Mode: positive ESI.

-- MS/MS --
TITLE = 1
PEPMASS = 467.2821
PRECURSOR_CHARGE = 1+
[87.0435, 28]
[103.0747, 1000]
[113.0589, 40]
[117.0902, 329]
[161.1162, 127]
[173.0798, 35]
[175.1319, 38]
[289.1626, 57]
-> Ion C22H43O10+, likely [M+H]+ of C22H42O10; structure open. Retention time: 478 s.
Peak assignments: 289.1626 C14H25O6+ | 161.1162 C8H17O3+ | 117.0902 C6H13O2+ | 103.0747 C5H11O2+

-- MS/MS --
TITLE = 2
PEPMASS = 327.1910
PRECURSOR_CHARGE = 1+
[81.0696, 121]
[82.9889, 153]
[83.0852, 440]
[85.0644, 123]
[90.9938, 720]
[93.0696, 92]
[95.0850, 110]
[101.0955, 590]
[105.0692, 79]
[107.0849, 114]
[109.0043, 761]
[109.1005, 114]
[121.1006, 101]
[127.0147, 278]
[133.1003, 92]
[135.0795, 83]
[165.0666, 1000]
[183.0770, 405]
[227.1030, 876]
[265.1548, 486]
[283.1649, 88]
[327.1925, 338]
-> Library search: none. Tentative formulas, best first: C14H32O6P+ 0.78; C19H28NaO3+ 0.14. The first would be C14H31O6P as [M+H]+. Under C14H32O6P+: peaks explained: 283.1649 C12H28O5P+, 265.1548 C12H26O4P+, 227.1030 C8H20O5P+, 183.0770 C6H16O4P+, 165.0666 C6H14O3P+, 135.0795 C9H11O+, 133.1003 C10H13+, 127.0147 C2H8O4P+, 121.1006 C9H13+, 109.1005 C8H13+, 109.0043 C2H6O3P+, 107.0849 C8H11+, 105.0692 C8H9+, 101.0955 C6H13O+, 95.0850 C7H11+, 93.0696 C7H9+, 85.0644 C5H9O+, 83.0852 C6H11+, 82.9889 H4O3P+, 81.0696 C6H9+. Retention time: 479 s.

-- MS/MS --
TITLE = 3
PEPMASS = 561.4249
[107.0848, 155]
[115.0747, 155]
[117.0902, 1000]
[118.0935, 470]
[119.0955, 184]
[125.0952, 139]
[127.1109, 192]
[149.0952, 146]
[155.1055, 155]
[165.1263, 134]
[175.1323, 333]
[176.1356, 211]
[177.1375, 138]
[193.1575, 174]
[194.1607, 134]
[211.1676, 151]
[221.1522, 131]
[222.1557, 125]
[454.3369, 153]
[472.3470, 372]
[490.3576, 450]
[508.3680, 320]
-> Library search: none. Formula: undetermined. Fragments with one fitting formula: 165.1263 C11H17O+, 155.1055 C9H15O2+, 149.0952 C10H13O+, 127.1109 C8H15O+, 125.0952 C8H13O+, 117.0902 C6H13O2+, 115.0747 C6H11O2+, 107.0848 C8H11+. Retention time: 486 s.

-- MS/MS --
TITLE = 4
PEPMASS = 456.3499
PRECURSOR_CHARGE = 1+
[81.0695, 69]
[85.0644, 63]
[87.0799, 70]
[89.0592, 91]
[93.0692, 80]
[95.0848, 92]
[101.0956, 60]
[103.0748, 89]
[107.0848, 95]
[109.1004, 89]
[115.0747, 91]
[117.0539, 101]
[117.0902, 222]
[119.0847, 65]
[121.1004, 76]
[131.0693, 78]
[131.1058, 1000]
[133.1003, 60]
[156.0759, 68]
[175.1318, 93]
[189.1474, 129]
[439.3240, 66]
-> Ion C22H50NO8+, likely [M+NH4]+ of C22H46O8; structure open. Likely class: Organooxygen compounds. Retention time: 490 s.
Peak assignments: 439.3240 C22H47O8+ (loss of NH3) | 189.1474 C10H21O3+ | 175.1318 C9H19O3+ | 133.1003 C10H13+ | 131.1058 C7H15O2+ | 131.0693 C6H11O3+ | 121.1004 C9H13+ | 119.0847 C9H11+ | 117.0902 C6H13O2+ | 117.0539 C5H9O3+ | 115.0747 C6H11O2+ | 109.1004 C8H13+ | 107.0848 C8H11+ | 103.0748 C5H11O2+ | 101.0956 C6H13O+ | 95.0848 C7H11+ | 93.0692 C7H9+ | 89.0592 C4H9O2+ | 87.0799 C5H11O+ | 85.0644 C5H9O+ | 81.0695 C6H9+

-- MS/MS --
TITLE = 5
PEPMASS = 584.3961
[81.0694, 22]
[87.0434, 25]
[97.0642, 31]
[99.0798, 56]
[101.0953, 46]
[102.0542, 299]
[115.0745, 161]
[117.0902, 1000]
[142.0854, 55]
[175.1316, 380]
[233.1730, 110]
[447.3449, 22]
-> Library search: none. Tentative formulas, best first: C28H58NO11+ 0.67. Under C28H58NO11+: peaks explained: 233.1730 C12H25O4+, 175.1316 C9H19O3+, 117.0902 C6H13O2+, 115.0745 C6H11O2+, 101.0953 C6H13O+, 99.0798 C6H11O+. Retention time: 491 s.

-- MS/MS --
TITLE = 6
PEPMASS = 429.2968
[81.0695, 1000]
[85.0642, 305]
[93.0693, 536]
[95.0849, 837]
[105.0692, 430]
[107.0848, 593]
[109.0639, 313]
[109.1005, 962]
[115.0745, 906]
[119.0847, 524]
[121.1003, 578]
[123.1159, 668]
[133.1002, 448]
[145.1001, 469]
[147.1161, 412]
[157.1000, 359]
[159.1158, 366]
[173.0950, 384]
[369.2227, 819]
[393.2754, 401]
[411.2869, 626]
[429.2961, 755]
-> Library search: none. Formula: undetermined. Losses from the precursor: H2O to 411.2869, 2 H2O to 393.2754. Fragments with one fitting formula: 159.1158 C12H15+, 157.1000 C12H13+, 147.1161 C11H15+, 145.1001 C11H13+, 133.1002 C10H13+, 123.1159 C9H15+, 121.1003 C9H13+, 119.0847 C9H11+, 115.0745 C6H11O2+, 109.1005 C8H13+, 109.0639 C7H9O+, 107.0848 C8H11+, 105.0692 C8H9+, 95.0849 C7H11+, 93.0693 C7H9+, 85.0642 C5H9O+, 81.0695 C6H9+. Retention time: 492 s.

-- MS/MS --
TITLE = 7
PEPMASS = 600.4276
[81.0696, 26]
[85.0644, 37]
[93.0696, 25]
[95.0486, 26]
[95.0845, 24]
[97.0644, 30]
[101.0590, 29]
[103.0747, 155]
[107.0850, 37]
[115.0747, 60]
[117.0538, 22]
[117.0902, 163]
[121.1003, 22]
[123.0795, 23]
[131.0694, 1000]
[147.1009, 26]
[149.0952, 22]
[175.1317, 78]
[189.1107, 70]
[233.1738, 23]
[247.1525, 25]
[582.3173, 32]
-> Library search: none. Tentative formulas, best first: C29H62NO11+ 0.38. Fragments with one fitting formula: 131.0694 C6H11O3+, 117.0902 C6H13O2+, 115.0747 C6H11O2+, 103.0747 C5H11O2+. Retention time: 494 s.

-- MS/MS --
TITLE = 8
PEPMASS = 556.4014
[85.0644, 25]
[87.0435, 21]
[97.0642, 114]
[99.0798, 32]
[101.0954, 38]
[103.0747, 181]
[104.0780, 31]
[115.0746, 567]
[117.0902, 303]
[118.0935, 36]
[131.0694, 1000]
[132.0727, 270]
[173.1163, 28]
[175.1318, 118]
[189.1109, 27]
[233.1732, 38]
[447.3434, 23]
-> Ion C27H58NO10+, likely [M+NH4]+ of C27H54O10; structure open. A better scan would help confirm this. Retention time: 494 s.
Peak assignments: 175.1318 C9H19O3+ | 131.0694 C6H11O3+ | 117.0902 C6H13O2+ | 115.0746 C6H11O2+ | 103.0747 C5H11O2+ | 97.0642 C6H9O+

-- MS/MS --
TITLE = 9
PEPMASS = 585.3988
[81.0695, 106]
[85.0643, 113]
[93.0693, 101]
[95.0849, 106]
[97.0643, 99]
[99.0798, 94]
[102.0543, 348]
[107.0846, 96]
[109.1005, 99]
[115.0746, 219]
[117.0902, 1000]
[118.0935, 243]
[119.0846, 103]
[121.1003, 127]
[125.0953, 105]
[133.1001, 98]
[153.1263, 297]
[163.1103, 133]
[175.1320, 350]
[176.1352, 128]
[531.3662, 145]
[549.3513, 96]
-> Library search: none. Tentative formulas, best first: C31H58N2O6P+ 0.53. Under C31H58N2O6P+: peaks explained: 531.3662 C31H52N2O3P+, 175.1320 C9H19O3+, 163.1103 C11H15O+, 153.1263 C10H17O+, 133.1001 C10H13+, 125.0953 C8H13O+, 121.1003 C9H13+, 119.0846 C9H11+, 117.0902 C6H13O2+, 115.0746 C6H11O2+, 109.1005 C8H13+, 107.0846 C8H11+, 102.0543 C4H8NO2+, 99.0798 C6H11O+, 97.0643 C6H9O+, 95.0849 C7H11+, 93.0693 C7H9+, 85.0643 C5H9O+, 81.0695 C6H9+. Losses from the precursor: 3 H2O to 531.3662. Retention time: 495 s.

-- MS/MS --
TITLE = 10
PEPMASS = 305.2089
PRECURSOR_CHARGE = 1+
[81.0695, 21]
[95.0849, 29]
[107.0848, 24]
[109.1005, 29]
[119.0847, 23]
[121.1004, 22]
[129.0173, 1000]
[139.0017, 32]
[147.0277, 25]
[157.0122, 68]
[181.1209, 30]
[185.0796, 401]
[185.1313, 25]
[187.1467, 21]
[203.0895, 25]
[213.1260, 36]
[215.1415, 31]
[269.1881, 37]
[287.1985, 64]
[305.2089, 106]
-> The ion is C19H29O3+. A better scan would help confirm this. Much of the strong signal is not assigned to this ion. Retention time: 497 s.

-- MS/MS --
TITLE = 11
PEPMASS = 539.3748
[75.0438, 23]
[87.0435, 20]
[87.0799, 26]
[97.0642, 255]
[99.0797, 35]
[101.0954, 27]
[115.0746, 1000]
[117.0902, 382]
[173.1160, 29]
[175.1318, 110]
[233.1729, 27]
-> Tentative composition C27H55O10+. Another ion of the same compound would help confirm this. Retention time: 504 s.
Peak assignments: 175.1318 C9H19O3+ | 117.0902 C6H13O2+ | 115.0746 C6H11O2+ | 97.0642 C6H9O+

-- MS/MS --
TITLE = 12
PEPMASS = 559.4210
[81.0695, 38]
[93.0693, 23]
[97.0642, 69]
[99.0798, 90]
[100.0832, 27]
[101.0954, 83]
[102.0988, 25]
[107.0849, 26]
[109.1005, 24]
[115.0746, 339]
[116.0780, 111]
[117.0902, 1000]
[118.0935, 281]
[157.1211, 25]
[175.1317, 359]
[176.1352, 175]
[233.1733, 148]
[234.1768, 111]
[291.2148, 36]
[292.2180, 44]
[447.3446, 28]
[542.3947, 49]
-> Tentative composition C27H60NO10+. What was isolated is the M+1 isotope of that ion. Retention time: 504 s.

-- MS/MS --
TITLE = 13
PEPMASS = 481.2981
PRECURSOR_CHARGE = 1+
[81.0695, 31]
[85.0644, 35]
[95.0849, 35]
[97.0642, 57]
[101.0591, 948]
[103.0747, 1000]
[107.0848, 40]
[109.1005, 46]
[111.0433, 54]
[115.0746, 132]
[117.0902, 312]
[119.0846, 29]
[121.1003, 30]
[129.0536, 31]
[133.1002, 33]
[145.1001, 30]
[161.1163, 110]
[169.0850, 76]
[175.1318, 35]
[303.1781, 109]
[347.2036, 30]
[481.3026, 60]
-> Tentative composition C23H45O10+. Another ion of the same compound would help confirm this. Retention time: 508 s.
Peak assignments: 481.3026 precursor | 303.1781 C15H27O6+ | 169.0850 C9H13O3+ | 161.1163 C8H17O3+ | 117.0902 C6H13O2+ | 115.0746 C6H11O2+ | 111.0433 C6H7O2+ | 109.1005 C8H13+ | 107.0848 C8H11+ | 103.0747 C5H11O2+ | 101.0591 C5H9O2+ | 97.0642 C6H9O+

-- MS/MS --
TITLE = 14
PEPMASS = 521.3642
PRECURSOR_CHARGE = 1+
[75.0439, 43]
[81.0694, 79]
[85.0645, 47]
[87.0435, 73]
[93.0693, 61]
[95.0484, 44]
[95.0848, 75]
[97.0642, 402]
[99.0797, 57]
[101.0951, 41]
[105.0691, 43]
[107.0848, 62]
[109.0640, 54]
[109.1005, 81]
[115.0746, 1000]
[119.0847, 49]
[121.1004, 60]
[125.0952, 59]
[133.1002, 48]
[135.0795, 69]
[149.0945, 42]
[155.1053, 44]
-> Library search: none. Tentative formulas, best first: C27H53O9+ 0.77. The first would be C27H52O9 as [M+H]+. Under C27H53O9+: peaks explained: 155.1053 C9H15O2+, 149.0945 C10H13O+, 135.0795 C9H11O+, 133.1002 C10H13+, 125.0952 C8H13O+, 121.1004 C9H13+, 119.0847 C9H11+, 115.0746 C6H11O2+, 109.1005 C8H13+, 109.0640 C7H9O+, 107.0848 C8H11+, 105.0691 C8H9+, 101.0951 C6H13O+, 99.0797 C6H11O+, 97.0642 C6H9O+, 95.0848 C7H11+, 95.0484 C6H7O+, 93.0693 C7H9+, 87.0435 C4H7O2+, 85.0645 C5H9O+, 81.0694 C6H9+, 75.0439 C3H7O2+. Retention time: 510 s.

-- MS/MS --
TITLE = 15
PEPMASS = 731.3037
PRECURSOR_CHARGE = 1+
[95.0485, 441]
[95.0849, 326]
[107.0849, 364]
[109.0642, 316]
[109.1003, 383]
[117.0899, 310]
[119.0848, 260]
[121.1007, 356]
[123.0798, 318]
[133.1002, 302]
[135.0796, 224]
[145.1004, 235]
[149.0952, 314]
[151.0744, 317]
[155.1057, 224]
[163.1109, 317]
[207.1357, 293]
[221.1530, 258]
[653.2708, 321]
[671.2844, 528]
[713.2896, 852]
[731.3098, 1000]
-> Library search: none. Tentative formulas, best first: C42H43N4O8+ 0.10. Losses from the precursor: C2H4O2 to 671.2844. Fragments with one fitting formula: 163.1109 C11H15O+, 155.1057 C9H15O2+, 151.0744 C9H11O2+, 149.0952 C10H13O+, 145.1004 C11H13+, 135.0796 C9H11O+, 133.1002 C10H13+, 123.0798 C8H11O+, 121.1007 C9H13+, 119.0848 C9H11+, 117.0899 C6H13O2+, 109.1003 C8H13+, 109.0642 C7H9O+, 107.0849 C8H11+, 95.0849 C7H11+, 95.0485 C6H7O+. Retention time: 510 s.

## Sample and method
Source given for the study: environmental samples
MS platform: Q Exactive
Preparation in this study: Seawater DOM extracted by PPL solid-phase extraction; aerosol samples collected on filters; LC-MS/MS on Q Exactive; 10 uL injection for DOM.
Material: sea spray aerosol
Setting: BEAST 2018 mesocosm experiment
Bloom: 2
Time: time point B
Project: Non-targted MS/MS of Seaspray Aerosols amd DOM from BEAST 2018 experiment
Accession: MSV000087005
